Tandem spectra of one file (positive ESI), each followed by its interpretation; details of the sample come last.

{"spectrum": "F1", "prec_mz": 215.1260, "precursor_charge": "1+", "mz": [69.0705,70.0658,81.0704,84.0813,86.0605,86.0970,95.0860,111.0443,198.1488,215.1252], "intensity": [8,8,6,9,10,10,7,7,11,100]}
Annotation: Low-mass fragments fit 86.0970 C5H12N+, 84.0813 C5H10N+, 70.0658 C4H8N+. No confident formula. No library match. Eluted at 127 s.

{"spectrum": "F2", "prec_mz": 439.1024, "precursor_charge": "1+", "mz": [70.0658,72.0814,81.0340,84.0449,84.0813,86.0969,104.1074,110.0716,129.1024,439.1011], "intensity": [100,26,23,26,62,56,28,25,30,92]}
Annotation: Main product ions: 84.0813 C5H10N+, 70.0658 C4H8N+. Best ion formula, uncertain: C17H20N4O8P+. Estimated probability 0.62. Eluted at 127 s.
Candidates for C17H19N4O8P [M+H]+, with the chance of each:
  Cc1cc2nc3c(O)nc(=O)nc-3n(CC(O)C(O)C3COP(=O)(O)O3)c2cc1C 0.48
  none of these 0.52

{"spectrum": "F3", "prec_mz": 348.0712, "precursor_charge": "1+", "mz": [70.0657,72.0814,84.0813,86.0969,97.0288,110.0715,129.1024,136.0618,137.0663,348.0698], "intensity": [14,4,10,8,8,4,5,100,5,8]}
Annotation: [M+H]+ of C10H14N5O7P, probably adenosine 5'-monophosphate, Nc1ncnc2c1ncn2C1OC(COP(=O)(O)O)C(O)C1O. Likely class: Purine nucleotides. Estimated probability 0.78. Eluted at 127 s.
Candidates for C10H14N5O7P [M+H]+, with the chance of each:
  adenosine 5'-monophosphate, Nc1ncnc2c1ncn2C1OC(COP(=O)(O)O)C(O)C1O 0.78
  2'-Adenylic acid, Nc1ncnc2c1ncn2C1OC(CO)C(O)C1OP(=O)(O)O 0.03
  none of these 0.19

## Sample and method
Species: Mus musculus
Instrument: Q Exactive
Study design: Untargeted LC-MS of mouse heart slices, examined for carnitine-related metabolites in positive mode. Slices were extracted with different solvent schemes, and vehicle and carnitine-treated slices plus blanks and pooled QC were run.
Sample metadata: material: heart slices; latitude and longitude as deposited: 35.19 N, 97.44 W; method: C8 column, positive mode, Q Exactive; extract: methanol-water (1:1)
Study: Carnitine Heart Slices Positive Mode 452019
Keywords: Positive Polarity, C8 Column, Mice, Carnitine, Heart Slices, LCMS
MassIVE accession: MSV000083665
